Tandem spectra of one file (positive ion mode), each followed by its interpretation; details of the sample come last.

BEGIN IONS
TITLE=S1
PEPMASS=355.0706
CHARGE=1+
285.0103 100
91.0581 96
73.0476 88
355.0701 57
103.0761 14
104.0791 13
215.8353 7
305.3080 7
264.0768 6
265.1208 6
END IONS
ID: Reads as siloxane background ion. Confidence 0.95. tR 21.1 min.

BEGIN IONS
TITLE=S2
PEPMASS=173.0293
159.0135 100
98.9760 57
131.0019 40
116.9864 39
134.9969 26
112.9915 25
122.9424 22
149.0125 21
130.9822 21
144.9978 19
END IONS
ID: Probably not a sample metabolite as such: magnesium adduct ion, MgC4H6N4ONa+. This scan alone may not settle the call. Confidence 0.82. tR 21.1 min.

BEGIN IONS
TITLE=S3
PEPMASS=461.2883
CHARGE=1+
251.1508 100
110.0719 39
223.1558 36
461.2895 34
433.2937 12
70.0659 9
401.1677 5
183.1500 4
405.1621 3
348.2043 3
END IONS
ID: Losses from the precursor: CO to 433.2937. Small ions: 110.0719 C5H8N3+. Formula candidates: C23H37N6O4+ (63% of fragment height). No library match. tR 21.1 min.

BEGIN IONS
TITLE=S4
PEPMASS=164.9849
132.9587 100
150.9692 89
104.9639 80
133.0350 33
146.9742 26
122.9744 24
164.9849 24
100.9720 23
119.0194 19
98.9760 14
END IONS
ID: Reads as inorganic or metal-containing ion. Confidence 0.80. tR 21.1 min.

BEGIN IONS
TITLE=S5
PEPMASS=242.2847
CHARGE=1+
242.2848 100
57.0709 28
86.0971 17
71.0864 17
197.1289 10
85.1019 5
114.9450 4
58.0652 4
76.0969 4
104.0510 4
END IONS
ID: Tentative composition C16H36N+. This scan alone may not settle the call. Confidence 0.87. tR 21.1 min.
Assigned peaks: 57.0709 C4H9+; 58.0652 C3H8N+; 71.0864 C5H11+; 85.1019 C6H13+; 86.0971 C5H12N+; 242.2848 precursor

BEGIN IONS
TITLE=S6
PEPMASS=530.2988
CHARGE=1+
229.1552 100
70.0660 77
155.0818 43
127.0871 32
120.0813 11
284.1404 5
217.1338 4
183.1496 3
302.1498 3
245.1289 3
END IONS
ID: [M+H]+ of C27H39N5O6; a weak lead is CCC(C)C(NC(=O)C1CCCN1C(=O)C(Cc1ccccc1)NC(=O)C1CCCN1C(=O)CN)C(=O)O or something close to it. Class: Polypeptides. Confidence 0.53. tR 21.1 min.
Ranked candidates for C27H39N5O6 [M+H]+: CCC(C)C(NC(=O)C1CCCN1C(=O)C(Cc1ccccc1)NC(=O)C1CCCN1C(=O)CN)C(=O)O: 31%; CC(C)CC(NC(=O)C1CCCN1C(=O)C(Cc1ccccc1)NC(=O)C1CCCN1C(=O)CN)C(=O)O: 21%; not listed: 48%
Assigned peaks: 70.0660 C4H8N+; 120.0813 C8H10N+; 127.0871 C6H11N2O+; 155.0818 C7H11N2O2+; 217.1338 C13H17N2O+; 229.1552 C11H21N2O3+; 284.1404 C16H18N3O2+

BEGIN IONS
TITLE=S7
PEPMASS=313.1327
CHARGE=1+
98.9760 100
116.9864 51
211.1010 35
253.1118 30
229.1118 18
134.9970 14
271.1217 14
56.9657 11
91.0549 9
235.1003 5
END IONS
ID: Probably not a sample metabolite as such: calcium adduct ion, CaC14H25O5+. Confidence 0.69. tR 21.1 min.

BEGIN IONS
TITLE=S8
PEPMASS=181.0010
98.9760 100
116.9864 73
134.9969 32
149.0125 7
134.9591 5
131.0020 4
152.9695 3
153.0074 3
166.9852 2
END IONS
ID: Reads as inorganic or metal-containing ion. Confidence 0.80. tR 21.0 min.

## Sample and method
Source: Pseudomonas donghuensis
Mass spectrometer: Q Exactive
Preparation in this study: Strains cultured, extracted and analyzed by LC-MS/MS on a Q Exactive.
Strain: HYS
Title: Tiny Earth JGI strains Batch 1
Tags: Tiny Earth, JGI, Antibiotic Discovery
